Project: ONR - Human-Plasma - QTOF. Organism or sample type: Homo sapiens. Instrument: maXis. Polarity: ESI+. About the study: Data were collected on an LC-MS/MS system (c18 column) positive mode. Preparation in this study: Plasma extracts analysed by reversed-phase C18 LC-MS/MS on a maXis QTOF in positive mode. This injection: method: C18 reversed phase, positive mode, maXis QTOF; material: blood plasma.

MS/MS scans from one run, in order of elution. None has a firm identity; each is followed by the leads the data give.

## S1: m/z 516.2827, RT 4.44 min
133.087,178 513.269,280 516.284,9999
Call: Ion formula probably C22H46NO10S+. A better scan would help confirm this.

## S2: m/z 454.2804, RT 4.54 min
140.069,375 262.214,948 272.203,388 273.206,367 [C15H29O4+] 290.212,5961 [C18H28NO2+] 291.219,1830 [C18H29NO2+•] 308.221,1183 [C18H30NO3+] 436.264,643 437.276,519 454.280,9999 [precursor]
Call: Ion C24H40NO7+, likely [M+H]+ of C24H39NO7; structure open.

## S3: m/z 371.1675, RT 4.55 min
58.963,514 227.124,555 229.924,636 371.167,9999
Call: Ion formula probably C16H28NaO8+.

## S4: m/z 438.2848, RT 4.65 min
140.066,435 246.223,539 274.215,5927 [C18H28NO+] 275.223,1119 [C15H31O4+] 292.225,880 [C18H30NO2+] 436.269,673 438.286,9999 [precursor]
Call: Ion formula probably C24H40NO6+.

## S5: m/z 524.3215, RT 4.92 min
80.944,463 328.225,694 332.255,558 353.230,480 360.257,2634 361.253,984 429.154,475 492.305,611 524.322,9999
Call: Ion C28H46NO8+, likely [M+H]+ of C28H45NO8; structure open.

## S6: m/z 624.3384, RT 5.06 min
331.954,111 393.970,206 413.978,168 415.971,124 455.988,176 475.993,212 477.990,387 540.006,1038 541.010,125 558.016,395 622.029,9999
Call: Ion formula probably C32H50NO11+. The call may need more than this one scan. Some main peaks are unassigned, so the spectrum may be mixed.

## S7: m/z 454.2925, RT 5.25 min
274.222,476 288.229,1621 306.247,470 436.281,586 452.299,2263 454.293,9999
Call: Ion formula probably C26H41NNaO4+. This ion alone may not settle the call.

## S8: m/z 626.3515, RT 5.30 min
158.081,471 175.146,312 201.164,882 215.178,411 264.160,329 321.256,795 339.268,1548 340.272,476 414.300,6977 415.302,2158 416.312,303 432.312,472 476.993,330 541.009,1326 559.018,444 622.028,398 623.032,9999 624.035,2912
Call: Ion C32H52NO11+, likely [M+H]+ of C32H51NO11; structure open. Some main peaks are unassigned, so the spectrum may be mixed.

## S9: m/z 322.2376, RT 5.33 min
119.085,104 122.059,377 [C7H8NO+] 123.066,431 136.076,834 [C8H10NO+] 150.091,147 178.124,254 179.130,798 [C11H17NO+•] 180.134,140 192.138,456 [C12H18NO+] 206.152,119 220.174,121 235.189,104 262.216,939 [C17H28NO+ (C2H4O2 lost)] 263.222,129 290.211,5576 [C18H28NO2+ (CH4O lost)] 291.215,1290 292.220,173 322.238,9999 [precursor]
Call: Tentatively methyl 12-(5-hydroxy-6-methyl-2-pyridinyl)dodecanoate, COC(=O)CCCCCCCCCCCc1ccc(O)c(C)n1 or a related isomer (C19H31NO3, [M+H]+).
Candidates for C19H31NO3 [M+H]+, with the chance of each: methyl 12-(5-hydroxy-6-methyl-2-pyridinyl)dodecanoate, COC(=O)CCCCCCCCCCCc1ccc(O)c(C)n1, p=0.27; none of these, p=0.73

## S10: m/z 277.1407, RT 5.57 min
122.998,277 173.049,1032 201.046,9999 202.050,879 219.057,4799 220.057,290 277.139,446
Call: Ion formula C14H22NaO4+; adduct and structure open. This ion alone may not settle the call. Some main peaks are unassigned, so the spectrum may be mixed.

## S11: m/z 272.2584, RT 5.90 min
86.060,1055 [C4H8NO+] 100.077,1717 158.928,491 212.234,473 254.248,9999 [C16H32NO+ (H2O lost)] 255.250,2293 256.262,1084 272.258,1957 [precursor]
Call: Ion C16H34NO2+, likely [M+H]+ of C16H33NO2; structure open.
Candidates for C16H33NO2 [M+H]+, with the chance of each: CCCCCCCCCCCCN1CCOC(O)C1 (in silico), p=0.11; none of these, p=0.89

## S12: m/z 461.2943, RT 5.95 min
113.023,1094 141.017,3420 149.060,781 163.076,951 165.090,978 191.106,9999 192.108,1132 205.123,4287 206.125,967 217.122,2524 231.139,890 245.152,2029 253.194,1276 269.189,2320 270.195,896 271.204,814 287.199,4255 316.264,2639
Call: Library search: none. No confident formula. Fragments with one fitting formula: 113.023 C5H5O3+.

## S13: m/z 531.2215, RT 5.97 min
181.013,97 199.021,383 [C6H8NaO6+] 251.100,114 309.182,3110 [C19H26NaO2+] 310.186,746 311.194,151 327.193,321 [C19H28NaO3+] 354.182,126 355.188,7851 356.191,1772 357.193,209 373.196,317 [C20H30NaO5+] 374.203,101 394.184,82 485.154,79 485.215,1205 [C25H34NaO8+ (CH2O2 lost)] 486.222,210 531.221,9999 [precursor]
Call: Ion C26H36NaO10+, likely [M+Na]+ of C26H36O10; structure open.

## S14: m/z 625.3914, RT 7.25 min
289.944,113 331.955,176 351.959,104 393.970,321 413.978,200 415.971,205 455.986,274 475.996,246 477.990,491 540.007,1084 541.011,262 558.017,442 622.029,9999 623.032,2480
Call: Ion formula probably C34H57O10+. The call may need more than this one scan. Some main peaks are unassigned, so the spectrum may be mixed.

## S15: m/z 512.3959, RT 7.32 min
102.093,551 123.116,1230 [C9H15+] 255.232,4502 [C16H31O2+] 256.233,909 272.258,511 [C16H34NO2+] 312.289,9999 [C19H38NO2+] 313.295,2082 314.291,393 338.309,546 512.398,2159 [precursor]
Call: Ion formula probably C29H54NO6+. A better scan would help confirm this.
Candidates for C29H53NO6 [M+H]+, with the chance of each: CCCCCCCCCCCCCC(=O)OCCN1C(C)(C)CC(OC(=O)CCC(=O)O)CC1(C)C (in silico), p=0.11; none of these, p=0.89
